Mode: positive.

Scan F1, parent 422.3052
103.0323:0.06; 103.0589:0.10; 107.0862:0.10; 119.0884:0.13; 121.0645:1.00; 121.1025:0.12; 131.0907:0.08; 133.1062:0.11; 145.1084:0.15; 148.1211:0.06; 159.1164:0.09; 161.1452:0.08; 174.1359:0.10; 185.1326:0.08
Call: Low-mass fragments fit 121.1025 C9H13+, 107.0862 C8H11+. Retention time: 6.8 min.

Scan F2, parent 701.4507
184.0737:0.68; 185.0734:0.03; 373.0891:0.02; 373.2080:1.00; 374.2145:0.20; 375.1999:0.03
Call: Tentatively the lipid PC 27:1;O (C35H68NO9P, [M+Na]+). What was isolated is the M+1 isotope of that ion. Retention time: 7.2 min.

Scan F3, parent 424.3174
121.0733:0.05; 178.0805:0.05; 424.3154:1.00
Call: Ion formula C26H43NNaO2+; adduct and structure open. This ion alone may not settle the call. Retention time: 7.4 min.

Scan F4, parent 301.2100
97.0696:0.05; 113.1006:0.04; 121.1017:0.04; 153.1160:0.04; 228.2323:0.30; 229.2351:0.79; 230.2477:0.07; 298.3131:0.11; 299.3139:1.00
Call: Tentative composition C18H30NaO2+. This ion alone may not settle the call. Much of the strong signal is not assigned to this ion. Retention time: 7.5 min.

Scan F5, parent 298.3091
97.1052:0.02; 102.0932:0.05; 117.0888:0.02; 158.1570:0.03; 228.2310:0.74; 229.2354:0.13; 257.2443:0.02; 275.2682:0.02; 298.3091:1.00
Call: Tentative composition C19H40NO+. This scan alone may not settle the call. Retention time: 7.5 min.
Peak assignments: 228.2310 C14H30NO+ (C5H10 lost) | 298.3091 C19H40NO+ (precursor)

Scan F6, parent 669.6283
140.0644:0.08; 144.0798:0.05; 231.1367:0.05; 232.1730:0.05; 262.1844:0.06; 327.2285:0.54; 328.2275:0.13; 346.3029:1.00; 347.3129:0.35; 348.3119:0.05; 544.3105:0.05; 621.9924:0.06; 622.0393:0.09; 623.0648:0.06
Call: Tentative composition C42H82N2NaO2+. This ion alone may not settle the call. Retention time: 7.7 min.

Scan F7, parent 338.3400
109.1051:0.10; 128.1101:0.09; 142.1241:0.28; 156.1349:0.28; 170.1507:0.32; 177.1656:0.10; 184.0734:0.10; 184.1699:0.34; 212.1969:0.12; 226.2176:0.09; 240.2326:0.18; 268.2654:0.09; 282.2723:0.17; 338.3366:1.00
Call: Low-mass fragments fit 142.1241 C8H16NO+. Retention time: 7.9 min.

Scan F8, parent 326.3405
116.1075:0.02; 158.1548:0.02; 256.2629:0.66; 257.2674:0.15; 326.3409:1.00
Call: Likely formula C21H43NO ([M+H]+, ion C21H44NO+). Likely class: Fatty Acyls. Retention time: 8.0 min.
Structure candidates for C21H43NO [M+H]+, most likely first: amylamine-C16:0, CCCCCCCCCCCCCCCC(=O)NCCCCC: 0.16 | N-(3-methylbutyl)hexadecanamide, CCCCCCCCCCCCCCCC(=O)NCCC(C)C: 0.10 | CCCCCCCCCCCCCCCC(=O)NCC(C)CC (in silico): 0.06 | not listed: 0.68
Peak assignments: 256.2629 C16H34NO+ (C5H10 lost) | 326.3409 C21H44NO+ (precursor)

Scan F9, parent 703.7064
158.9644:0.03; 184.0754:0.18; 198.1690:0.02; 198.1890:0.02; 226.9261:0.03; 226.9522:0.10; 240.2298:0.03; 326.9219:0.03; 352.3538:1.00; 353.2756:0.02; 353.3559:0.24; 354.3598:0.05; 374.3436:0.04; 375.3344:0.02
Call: Tentative composition C46H91N2O2+. This ion alone may not settle the call. Much of the strong signal is not assigned to this ion. Retention time: 8.1 min.

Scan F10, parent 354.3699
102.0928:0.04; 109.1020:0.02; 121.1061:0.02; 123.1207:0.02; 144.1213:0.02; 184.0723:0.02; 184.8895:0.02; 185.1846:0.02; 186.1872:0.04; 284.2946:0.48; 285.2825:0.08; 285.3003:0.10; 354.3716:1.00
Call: Likely formula C23H47NO ([M+H]+, ion C23H48NO+). Retention time: 8.5 min.
Structure candidates for C23H47NO [M+H]+, most likely first: amylamine-C18:0, CCCCCCCCCCCCCCCCCC(=O)NCCCCC: 0.10 | N-(3-methylbutyl)octadecanamide, CCCCCCCCCCCCCCCCCC(=O)NCCC(C)C: 0.06 | not listed: 0.84
Peak assignments: 102.0928 C5H12NO+ | 109.1020 C8H13+ | 186.1872 C11H24NO+ | 284.2946 C18H38NO+ (C5H10 lost) | 354.3716 C23H48NO+ (precursor)

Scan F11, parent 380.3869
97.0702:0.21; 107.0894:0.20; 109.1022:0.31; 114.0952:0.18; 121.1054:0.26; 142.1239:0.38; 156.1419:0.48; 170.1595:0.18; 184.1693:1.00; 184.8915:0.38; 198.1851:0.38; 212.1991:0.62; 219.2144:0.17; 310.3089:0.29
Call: Likely formula C25H49NO ([M+H]+, ion C25H50NO+). Retention time: 8.6 min.

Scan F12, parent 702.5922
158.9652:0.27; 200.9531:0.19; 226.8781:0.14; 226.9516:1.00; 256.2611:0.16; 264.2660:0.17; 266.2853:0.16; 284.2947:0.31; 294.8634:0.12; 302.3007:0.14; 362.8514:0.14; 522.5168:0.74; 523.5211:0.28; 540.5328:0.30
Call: Ion formula C40H80NO8+; adduct and structure open. This scan alone may not settle the call. Much of the strong signal is not assigned to this ion. Retention time: 8.8 min.

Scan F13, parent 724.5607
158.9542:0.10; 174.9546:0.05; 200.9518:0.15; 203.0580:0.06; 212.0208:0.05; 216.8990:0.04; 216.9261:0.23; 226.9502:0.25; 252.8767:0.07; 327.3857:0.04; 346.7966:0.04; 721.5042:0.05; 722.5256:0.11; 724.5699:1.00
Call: Tentative composition C42H76NO8+. What was isolated is the M+2 isotope of that ion. Retention time: 8.8 min.

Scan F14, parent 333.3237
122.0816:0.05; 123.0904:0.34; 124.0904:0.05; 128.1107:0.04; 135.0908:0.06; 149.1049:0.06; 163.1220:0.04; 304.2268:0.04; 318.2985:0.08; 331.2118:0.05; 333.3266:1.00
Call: Tentative composition C22H41N2+. Retention time: 9.0 min.

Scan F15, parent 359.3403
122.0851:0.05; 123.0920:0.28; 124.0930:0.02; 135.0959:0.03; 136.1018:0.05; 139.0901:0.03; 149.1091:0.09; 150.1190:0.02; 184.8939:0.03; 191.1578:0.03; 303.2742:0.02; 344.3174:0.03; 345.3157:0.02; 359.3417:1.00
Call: Formula candidates: C24H43N2+ (score 0.20, explains 38%). Retention time: 9.0 min.

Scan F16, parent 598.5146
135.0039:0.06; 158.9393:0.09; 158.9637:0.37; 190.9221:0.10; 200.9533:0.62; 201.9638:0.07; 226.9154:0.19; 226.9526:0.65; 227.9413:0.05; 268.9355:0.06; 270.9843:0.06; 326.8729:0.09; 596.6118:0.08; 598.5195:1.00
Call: Reads as inorganic or metal-containing ion. Retention time: 9.5 min.

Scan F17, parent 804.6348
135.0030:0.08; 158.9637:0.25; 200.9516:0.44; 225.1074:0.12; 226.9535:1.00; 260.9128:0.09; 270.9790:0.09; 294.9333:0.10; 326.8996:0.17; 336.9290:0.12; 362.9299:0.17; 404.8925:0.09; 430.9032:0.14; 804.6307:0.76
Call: Ion formula C46H87NNaO8+; adduct and structure open. This ion alone may not settle the call. Much of the strong signal is not assigned to this ion. Retention time: 9.6 min.

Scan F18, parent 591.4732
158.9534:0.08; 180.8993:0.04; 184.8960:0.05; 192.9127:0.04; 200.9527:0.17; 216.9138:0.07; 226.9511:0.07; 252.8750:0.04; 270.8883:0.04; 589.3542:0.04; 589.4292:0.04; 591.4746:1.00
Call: Tentative composition C35H66NaO5+. What was isolated is the M+2 isotope of that ion. Retention time: 9.7 min.

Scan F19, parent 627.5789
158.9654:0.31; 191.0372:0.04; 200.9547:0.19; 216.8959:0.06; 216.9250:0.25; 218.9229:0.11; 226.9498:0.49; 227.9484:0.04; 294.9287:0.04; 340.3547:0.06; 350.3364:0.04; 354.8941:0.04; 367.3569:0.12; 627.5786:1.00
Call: Reads as inorganic or metal-containing ion. Retention time: 9.9 min.

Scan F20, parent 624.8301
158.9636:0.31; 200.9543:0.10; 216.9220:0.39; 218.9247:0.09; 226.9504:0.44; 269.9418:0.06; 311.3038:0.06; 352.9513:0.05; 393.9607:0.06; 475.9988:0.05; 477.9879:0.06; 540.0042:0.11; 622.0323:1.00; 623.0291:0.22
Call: Reads as inorganic or metal-containing ion. This scan alone may not settle the call. Retention time: 10.1 min.

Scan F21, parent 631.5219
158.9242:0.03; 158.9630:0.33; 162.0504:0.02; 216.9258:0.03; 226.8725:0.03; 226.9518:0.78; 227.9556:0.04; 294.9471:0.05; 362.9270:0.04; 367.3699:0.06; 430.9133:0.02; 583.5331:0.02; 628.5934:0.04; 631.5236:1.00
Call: Reads as inorganic or metal-containing ion. This scan alone may not settle the call. Retention time: 10.2 min.

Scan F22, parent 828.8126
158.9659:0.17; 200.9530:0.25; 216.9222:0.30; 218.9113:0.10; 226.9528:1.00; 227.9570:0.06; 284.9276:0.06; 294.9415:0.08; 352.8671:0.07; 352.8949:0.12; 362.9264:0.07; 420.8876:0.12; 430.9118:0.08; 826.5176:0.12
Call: Reads as salt cluster ion (C11H11O22ClNa13+). Retention time: 10.3 min.

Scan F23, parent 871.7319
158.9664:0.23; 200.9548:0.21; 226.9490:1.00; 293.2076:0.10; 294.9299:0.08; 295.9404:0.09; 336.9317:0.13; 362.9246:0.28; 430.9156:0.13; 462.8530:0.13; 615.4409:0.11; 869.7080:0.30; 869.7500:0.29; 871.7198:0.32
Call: Tentative composition C53H100NaO7+. This scan alone may not settle the call. Much of the strong signal is not assigned to this ion. Retention time: 10.9 min.

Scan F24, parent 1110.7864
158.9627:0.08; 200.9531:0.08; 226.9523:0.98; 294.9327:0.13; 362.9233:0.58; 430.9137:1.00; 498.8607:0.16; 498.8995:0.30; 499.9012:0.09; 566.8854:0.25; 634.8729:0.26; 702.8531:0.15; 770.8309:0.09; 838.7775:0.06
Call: Reads as salt cluster ion (C16H12O28F6Na15+). Retention time: 11.0 min.

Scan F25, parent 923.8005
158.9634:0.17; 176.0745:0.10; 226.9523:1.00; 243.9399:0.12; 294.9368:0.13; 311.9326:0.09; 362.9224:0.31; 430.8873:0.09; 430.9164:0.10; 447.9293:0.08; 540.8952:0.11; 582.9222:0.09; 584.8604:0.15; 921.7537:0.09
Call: Tentative composition C60H107O6+. This ion alone may not settle the call. Much of the strong signal is not assigned to this ion. Retention time: 11.5 min.

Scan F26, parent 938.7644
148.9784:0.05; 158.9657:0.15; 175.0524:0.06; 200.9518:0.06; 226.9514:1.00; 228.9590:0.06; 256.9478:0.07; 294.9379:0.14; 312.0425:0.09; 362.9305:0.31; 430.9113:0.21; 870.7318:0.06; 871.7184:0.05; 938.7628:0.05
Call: Reads as salt cluster ion (C10H17O27P2Na10K2+). Retention time: 11.7 min.

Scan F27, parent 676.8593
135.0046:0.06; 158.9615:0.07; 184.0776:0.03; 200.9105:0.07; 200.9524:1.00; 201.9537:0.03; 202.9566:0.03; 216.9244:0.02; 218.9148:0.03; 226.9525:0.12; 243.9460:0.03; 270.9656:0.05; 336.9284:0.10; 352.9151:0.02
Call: Reads as inorganic or metal-containing ion. Retention time: 12.2 min.

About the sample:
Source given for the study: animalia
Instrument: maXis
Preparation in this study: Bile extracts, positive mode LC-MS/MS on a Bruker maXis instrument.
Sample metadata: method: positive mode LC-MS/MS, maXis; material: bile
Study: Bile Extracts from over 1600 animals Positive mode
